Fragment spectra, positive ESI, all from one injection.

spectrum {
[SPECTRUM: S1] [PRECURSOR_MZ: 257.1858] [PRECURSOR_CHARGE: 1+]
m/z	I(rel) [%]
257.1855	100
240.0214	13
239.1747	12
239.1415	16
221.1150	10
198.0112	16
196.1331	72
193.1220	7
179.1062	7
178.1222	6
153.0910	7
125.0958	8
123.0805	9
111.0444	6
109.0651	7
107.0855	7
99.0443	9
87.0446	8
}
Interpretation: Ion C13H25N2O3+, likely [M+H]+ of C13H24N2O3; structure open. Elutes at 3.2 min.
Annotated peaks: m/z 87.0446 C4H7O2+ | m/z 99.0443 C5H7O2+ | m/z 107.0855 C8H11+ | m/z 109.0651 C7H9O+ | m/z 111.0444 C6H7O2+ | m/z 123.0805 C8H11O+ | m/z 125.0958 C8H13O+ | m/z 153.0910 C9H13O2+ | m/z 178.1222 C11H16NO+ | m/z 179.1062 C11H15O2+ | m/z 193.1220 C12H17O2+ | m/z 196.1331 C11H18NO2+ | m/z 257.1855 precursor

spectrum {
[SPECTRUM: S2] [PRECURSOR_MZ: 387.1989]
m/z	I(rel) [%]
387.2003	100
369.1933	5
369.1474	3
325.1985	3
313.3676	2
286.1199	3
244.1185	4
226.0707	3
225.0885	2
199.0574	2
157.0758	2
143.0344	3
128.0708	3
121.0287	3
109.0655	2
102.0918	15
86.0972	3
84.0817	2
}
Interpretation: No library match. Formula: undetermined. Small ions: 157.0758 C10H9N2+, 143.0344 C6H7O4+, 128.0708 C6H10NO2+, 109.0655 C7H9O+, 102.0918 C5H12NO+, 86.0972 C5H12N+. Often a marker: 86.0972 (leucine or isoleucine immonium); isomers are possible. Elutes at 3.2 min.

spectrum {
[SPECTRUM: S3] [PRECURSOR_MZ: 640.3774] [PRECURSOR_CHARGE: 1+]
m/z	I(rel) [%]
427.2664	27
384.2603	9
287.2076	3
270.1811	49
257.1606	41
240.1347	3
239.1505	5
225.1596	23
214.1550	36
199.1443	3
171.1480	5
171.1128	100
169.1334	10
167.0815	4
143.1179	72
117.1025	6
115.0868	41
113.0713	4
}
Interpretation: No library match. Formula: undetermined. Small ions: 143.1179 C7H15N2O+, 117.1025 C5H13N2O+, 115.0868 C5H11N2O+. Elutes at 3.3 min.

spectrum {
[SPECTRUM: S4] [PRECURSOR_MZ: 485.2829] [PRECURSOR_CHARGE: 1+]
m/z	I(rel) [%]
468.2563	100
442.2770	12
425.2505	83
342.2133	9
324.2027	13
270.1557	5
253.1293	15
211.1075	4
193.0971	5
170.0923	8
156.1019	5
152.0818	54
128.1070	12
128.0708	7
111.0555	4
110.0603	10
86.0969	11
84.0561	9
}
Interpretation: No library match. Formula: undetermined. Small ions: 170.0923 C7H12N3O2+, 152.0818 C7H10N3O+, 128.1070 C7H14NO+, 128.0708 C6H10NO2+, 110.0603 C6H8NO+, 86.0969 C5H12N+, 84.0561 C3H6N3+. Elutes at 3.3 min.

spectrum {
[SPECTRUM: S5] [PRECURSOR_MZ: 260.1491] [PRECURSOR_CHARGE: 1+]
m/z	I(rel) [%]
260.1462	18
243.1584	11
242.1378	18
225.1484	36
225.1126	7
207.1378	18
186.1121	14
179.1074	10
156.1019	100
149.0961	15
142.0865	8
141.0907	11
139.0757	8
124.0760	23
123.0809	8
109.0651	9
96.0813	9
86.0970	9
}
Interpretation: Ion C12H22NO5+, likely [M+H]+ of C12H21NO5; structure open. Elutes at 3.3 min.
Annotated peaks: m/z 86.0970 C5H12N+ | m/z 96.0813 C6H10N+ | m/z 109.0651 C7H9O+ | m/z 123.0809 C8H11O+ | m/z 124.0760 C7H10NO+ | m/z 139.0757 C8H11O2+ | m/z 141.0907 C8H13O2+ | m/z 142.0865 C7H12NO2+ | m/z 149.0961 C10H13O+ | m/z 156.1019 C8H14NO2+ | m/z 179.1074 C11H15O2+ | m/z 186.1121 C9H16NO3+ | m/z 225.1126 C12H17O4+

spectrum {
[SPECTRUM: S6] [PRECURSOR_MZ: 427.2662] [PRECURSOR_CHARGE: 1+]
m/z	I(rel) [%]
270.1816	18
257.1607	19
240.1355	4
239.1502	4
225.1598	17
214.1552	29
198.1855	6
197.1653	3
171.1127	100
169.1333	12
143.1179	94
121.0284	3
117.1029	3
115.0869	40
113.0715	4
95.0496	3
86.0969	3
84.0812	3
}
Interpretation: Tentative composition C19H35N6O5+. Elutes at 3.4 min.
Annotated peaks: m/z 113.0715 C5H9N2O+ | m/z 115.0869 C5H11N2O+ | m/z 143.1179 C7H15N2O+ | m/z 169.1333 C9H17N2O+ | m/z 171.1127 C8H15N2O2+ | m/z 198.1855 C12H24NO+ | m/z 214.1552 C10H20N3O2+ | m/z 225.1598 C12H21N2O2+ | m/z 239.1502 C11H19N4O2+ | m/z 257.1607 C11H21N4O3+ | m/z 270.1816 C13H24N3O3+

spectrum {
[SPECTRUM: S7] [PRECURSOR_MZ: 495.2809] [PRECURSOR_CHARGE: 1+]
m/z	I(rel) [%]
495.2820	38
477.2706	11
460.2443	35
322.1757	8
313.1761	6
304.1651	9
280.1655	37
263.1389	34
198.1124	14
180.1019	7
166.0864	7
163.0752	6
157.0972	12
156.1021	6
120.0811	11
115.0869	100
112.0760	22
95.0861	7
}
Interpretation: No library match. Candidate ion formulas, none certain: C24H39N4O7+ (score 0.82, explains 89%). If right, neutral C24H38N4O7, [M+H]+. If C24H39N4O7+: main product ions: 477.2706 C24H37N4O6+, 460.2443 C24H34N3O6+, 313.1761 C15H25N2O5+, 280.1655 C14H22N3O3+, 263.1389 C14H19N2O3+, 198.1124 C10H16NO3+, 180.1019 C10H14NO2+, 166.0864 C9H12NO2+, 163.0752 C10H11O2+, 157.0972 C7H13N2O2+, 156.1021 C8H14NO2+, 120.0811 C8H10N+, 115.0869 C5H11N2O+, 112.0760 C6H10NO+, 95.0861 C7H11+. Precursor loses H2O to 477.2706, H2O + NH3 to 460.2443. Elutes at 3.4 min.

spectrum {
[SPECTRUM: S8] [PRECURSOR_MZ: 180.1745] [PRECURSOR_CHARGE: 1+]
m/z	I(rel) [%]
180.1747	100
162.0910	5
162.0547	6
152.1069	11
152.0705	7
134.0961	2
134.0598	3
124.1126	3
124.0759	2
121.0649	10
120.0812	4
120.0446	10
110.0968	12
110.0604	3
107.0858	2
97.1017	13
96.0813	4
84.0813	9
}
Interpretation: Ion formula C12H22N+; adduct and structure open. Elutes at 3.4 min.

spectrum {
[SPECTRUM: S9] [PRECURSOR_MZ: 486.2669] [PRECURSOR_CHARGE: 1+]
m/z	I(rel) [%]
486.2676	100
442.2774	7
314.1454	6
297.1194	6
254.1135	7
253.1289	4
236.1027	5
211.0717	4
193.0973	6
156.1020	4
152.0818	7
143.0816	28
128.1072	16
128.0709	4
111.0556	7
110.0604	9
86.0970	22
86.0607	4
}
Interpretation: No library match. Candidate ion formulas, none certain: C20H36N7O7+ (score 0.23, explains 92%). Precursor loses CO2 to 442.2774. Small ions: 156.1020 C8H14NO2+, 152.0818 C7H10N3O+, 143.0816 C6H11N2O2+, 128.1072 C7H14NO+, 128.0709 C6H10NO2+, 111.0556 C5H7N2O+, 110.0604 C6H8NO+, 86.0970 C5H12N+, 86.0607 C4H8NO+. Often a marker: 86.0970 (leucine or isoleucine immonium); isomers are possible. Elutes at 3.4 min.

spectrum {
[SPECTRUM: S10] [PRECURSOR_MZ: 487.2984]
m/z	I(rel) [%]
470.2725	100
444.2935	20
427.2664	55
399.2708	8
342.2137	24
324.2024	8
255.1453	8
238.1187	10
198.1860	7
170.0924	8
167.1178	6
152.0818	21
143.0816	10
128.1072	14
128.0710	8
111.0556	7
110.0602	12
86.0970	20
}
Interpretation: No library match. Candidate ion formulas, none certain: C22H44N2NaO8+ (score 0.52, explains 87%). If right, neutral C22H44N2O8, [M+Na]+. If C22H44N2NaO8+: assigned ions: 470.2725 C22H41NNaO8+, 444.2935 C21H43NNaO7+, 427.2664 C21H40NaO7+, 399.2708 C17H39N2O8+, 342.2137 C14H32NO8+, 324.2024 C14H30NO7+, 255.1453 C10H23O7+, 198.1860 C12H24NO+, 167.1178 C9H15N2O+, 143.0816 C6H11N2O2+, 128.1072 C7H14NO+, 128.0710 C6H10NO2+, 111.0556 C5H7N2O+, 110.0602 C6H8NO+, 86.0970 C5H12N+. Precursor loses NH3 to 470.2725, HNCO to 444.2935. Elutes at 3.4 min.

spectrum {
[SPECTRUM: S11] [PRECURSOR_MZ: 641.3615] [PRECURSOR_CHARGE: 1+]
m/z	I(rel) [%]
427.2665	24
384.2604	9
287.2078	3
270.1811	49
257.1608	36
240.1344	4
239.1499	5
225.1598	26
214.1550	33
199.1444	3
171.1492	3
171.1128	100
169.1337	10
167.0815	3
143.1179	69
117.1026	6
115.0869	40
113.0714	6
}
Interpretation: Tentative composition C28H49N8O9+. Elutes at 3.4 min.
Annotated peaks: m/z 113.0714 C5H9N2O+ | m/z 115.0869 C5H11N2O+ | m/z 117.1026 C5H13N2O+ | m/z 143.1179 C7H15N2O+ | m/z 169.1337 C9H17N2O+ | m/z 171.1128 C8H15N2O2+ | m/z 214.1550 C10H20N3O2+ | m/z 225.1598 C12H21N2O2+ | m/z 257.1608 C11H21N4O3+ | m/z 270.1811 C13H24N3O3+

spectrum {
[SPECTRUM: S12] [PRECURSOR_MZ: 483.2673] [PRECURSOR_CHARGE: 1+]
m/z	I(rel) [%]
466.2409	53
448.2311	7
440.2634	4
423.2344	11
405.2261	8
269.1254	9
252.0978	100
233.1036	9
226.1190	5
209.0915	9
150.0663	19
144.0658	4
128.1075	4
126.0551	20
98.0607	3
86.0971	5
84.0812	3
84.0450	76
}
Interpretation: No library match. Formula: undetermined. Small ions: 126.0551 C6H8NO2+, 86.0971 C5H12N+, 84.0450 C4H6NO+. Often a marker: 84.0450 (glutamate or glutamine fragment); isomers are possible. Elutes at 3.4 min.

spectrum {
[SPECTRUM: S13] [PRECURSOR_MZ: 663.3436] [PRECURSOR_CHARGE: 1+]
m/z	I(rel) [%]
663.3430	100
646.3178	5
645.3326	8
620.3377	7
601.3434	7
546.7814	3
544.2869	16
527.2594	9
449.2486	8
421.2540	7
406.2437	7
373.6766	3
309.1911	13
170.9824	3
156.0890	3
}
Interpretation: Tentative composition C28H48N8NaO9+. Elutes at 3.5 min.
Annotated peaks: m/z 156.0890 C5H10N5O+ | m/z 544.2869 C24H39N7NaO6+ | m/z 601.3434 C27H46N8NaO6+ | m/z 620.3377 C27H47N7NaO8+ | m/z 645.3326 C28H46N8NaO8+ | m/z 646.3178 C28H45N7NaO9+ | m/z 663.3430 precursor

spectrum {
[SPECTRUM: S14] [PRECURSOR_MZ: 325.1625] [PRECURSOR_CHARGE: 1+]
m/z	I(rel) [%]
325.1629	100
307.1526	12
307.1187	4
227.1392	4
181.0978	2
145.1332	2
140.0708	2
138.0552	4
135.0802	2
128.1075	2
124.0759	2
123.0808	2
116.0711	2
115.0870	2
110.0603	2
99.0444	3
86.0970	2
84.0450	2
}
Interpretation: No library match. Formula: undetermined. Precursor loses H2O to 307.1526. Small ions: 140.0708 C7H10NO2+, 138.0552 C7H8NO2+, 128.1075 C7H14NO+, 124.0759 C7H10NO+, 123.0808 C8H11O+, 116.0711 C5H10NO2+, 115.0870 C5H11N2O+, 110.0603 C6H8NO+, 99.0444 C5H7O2+, 86.0970 C5H12N+, 84.0450 C4H6NO+. Often a marker: 86.0970 (leucine or isoleucine immonium); isomers are possible. Elutes at 3.5 min.

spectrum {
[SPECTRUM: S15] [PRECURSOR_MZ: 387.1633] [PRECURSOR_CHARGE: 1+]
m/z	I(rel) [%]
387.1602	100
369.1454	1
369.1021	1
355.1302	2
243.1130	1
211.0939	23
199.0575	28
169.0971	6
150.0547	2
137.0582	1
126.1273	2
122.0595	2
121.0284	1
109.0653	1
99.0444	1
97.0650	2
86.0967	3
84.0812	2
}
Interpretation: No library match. Formula: undetermined. Small ions: 99.0444 C5H7O2+, 97.0650 C6H9O+, 86.0967 C5H12N+, 84.0812 C5H10N+. Elutes at 3.5 min.

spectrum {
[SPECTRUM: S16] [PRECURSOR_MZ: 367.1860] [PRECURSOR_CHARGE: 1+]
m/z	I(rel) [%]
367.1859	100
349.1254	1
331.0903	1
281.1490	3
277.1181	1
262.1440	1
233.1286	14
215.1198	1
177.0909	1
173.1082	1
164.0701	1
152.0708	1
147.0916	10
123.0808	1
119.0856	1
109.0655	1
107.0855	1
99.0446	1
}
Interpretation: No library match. Candidate ion formulas, none certain: C18H27N2O6+ (score 0.43, explains 78%). Small ions: 147.0916 C9H11N2+, 109.0655 C7H9O+, 107.0855 C8H11+, 99.0446 C5H7O2+. Elutes at 3.5 min.

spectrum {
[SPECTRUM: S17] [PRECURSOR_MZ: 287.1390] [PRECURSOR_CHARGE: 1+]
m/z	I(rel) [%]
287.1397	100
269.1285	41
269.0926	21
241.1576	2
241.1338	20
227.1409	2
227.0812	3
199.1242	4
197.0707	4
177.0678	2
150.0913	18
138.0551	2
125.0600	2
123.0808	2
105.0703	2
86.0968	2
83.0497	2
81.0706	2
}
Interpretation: Ion C16H19N2O3+, likely [M+H]+ of C16H18N2O3; structure open. Elutes at 3.5 min.
Annotated peaks: m/z 83.0497 C5H7O+ | m/z 86.0968 C5H12N+ | m/z 105.0703 C8H9+ | m/z 123.0808 C8H11O+ | m/z 125.0600 C7H9O2+ | m/z 150.0913 C9H12NO+ | m/z 197.0707 C12H9N2O+ | m/z 199.1242 C13H15N2+ | m/z 227.0812 C13H11N2O2+ | m/z 241.1338 C15H17N2O+ | m/z 269.1285 C16H17N2O2+ | m/z 287.1397 precursor

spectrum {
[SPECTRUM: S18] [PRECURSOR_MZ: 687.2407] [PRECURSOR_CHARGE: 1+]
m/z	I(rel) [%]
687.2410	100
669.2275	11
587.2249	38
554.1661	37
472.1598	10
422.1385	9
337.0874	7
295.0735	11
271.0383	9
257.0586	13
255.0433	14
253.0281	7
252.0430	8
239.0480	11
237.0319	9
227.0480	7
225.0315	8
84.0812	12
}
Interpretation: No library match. Formula: undetermined. Small ions: 84.0812 C5H10N+. Often a marker: 84.0812 (lysine or pipecolate immonium); isomers are possible. Elutes at 3.6 min.

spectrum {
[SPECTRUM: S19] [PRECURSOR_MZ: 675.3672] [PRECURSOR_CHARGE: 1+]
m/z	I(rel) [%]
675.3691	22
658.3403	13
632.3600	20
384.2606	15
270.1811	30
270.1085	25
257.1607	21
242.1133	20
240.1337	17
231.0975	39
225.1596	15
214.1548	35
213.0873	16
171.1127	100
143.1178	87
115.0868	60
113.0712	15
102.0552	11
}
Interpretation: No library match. Formula: undetermined. Small ions: 143.1178 C7H15N2O+, 115.0868 C5H11N2O+, 113.0712 C5H9N2O+, 102.0552 C4H8NO2+. Elutes at 3.6 min.

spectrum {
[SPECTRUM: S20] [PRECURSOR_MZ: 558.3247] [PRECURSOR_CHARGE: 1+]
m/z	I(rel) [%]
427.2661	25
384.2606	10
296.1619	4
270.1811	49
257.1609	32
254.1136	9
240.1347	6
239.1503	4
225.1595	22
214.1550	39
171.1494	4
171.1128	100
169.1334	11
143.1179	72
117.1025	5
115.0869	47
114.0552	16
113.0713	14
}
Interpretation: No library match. Formula: undetermined. Small ions: 171.1128 C8H15N2O2+, 143.1179 C7H15N2O+, 117.1025 C5H13N2O+, 115.0869 C5H11N2O+, 114.0552 C5H8NO2+, 113.0713 C5H9N2O+. Elutes at 3.7 min.

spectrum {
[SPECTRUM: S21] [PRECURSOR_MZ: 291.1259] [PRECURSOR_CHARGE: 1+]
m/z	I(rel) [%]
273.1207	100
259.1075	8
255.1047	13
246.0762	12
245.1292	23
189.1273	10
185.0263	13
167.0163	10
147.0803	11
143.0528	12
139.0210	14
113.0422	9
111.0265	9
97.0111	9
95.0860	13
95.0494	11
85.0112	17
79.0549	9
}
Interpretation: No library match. Formula: undetermined. Precursor loses 2 H2O to 255.1047. Small ions: 147.0803 C10H11O+, 95.0860 C7H11+, 95.0494 C6H7O+, 79.0549 C6H7+. Elutes at 3.7 min.

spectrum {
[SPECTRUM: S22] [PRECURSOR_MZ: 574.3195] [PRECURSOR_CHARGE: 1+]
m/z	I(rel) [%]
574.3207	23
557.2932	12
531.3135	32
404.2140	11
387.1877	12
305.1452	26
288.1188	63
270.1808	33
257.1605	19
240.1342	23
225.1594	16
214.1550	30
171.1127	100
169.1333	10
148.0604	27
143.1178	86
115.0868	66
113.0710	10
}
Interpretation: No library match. Candidate ion formulas, none certain: C24H44N7O9+ (score 0.19, explains 100%). Small ions: 143.1178 C7H15N2O+, 115.0868 C5H11N2O+, 113.0710 C5H9N2O+. Elutes at 3.7 min.

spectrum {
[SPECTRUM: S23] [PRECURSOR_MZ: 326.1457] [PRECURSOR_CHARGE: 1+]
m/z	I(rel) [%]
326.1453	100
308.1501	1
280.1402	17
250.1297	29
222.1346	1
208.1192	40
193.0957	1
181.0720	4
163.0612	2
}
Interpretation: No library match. Formula: undetermined. Precursor loses CH2O2 to 280.1402. Elutes at 3.7 min.

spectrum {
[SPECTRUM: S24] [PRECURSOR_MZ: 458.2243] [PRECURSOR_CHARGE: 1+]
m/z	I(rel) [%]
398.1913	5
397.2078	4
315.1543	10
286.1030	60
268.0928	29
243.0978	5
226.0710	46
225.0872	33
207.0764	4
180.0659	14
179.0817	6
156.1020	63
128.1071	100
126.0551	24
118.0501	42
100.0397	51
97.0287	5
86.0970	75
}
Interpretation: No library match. Formula: undetermined. Small ions: 156.1020 C8H14NO2+, 128.1071 C7H14NO+, 126.0551 C6H8NO2+, 118.0501 C4H8NO3+, 100.0397 C4H6NO2+, 86.0970 C5H12N+. Often a marker: 86.0970 (leucine or isoleucine immonium); isomers are possible. Elutes at 3.7 min.

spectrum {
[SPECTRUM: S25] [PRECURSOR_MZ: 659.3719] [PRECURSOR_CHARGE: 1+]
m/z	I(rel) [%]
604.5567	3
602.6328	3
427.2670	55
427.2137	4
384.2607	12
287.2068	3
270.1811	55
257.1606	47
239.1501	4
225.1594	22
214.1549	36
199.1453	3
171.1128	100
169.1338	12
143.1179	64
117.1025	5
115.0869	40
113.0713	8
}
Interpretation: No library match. Formula: undetermined. Small ions: 169.1338 C9H17N2O+, 143.1179 C7H15N2O+, 117.1025 C5H13N2O+, 115.0869 C5H11N2O+, 113.0713 C5H9N2O+. Elutes at 3.8 min.

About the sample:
Source given for the study: environmental samples
MS platform: Q Exactive
Preparation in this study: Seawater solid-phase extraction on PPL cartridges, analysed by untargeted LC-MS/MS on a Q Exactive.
Extract: PPL solid-phase extraction
Material: coastal sea water DOM
Study: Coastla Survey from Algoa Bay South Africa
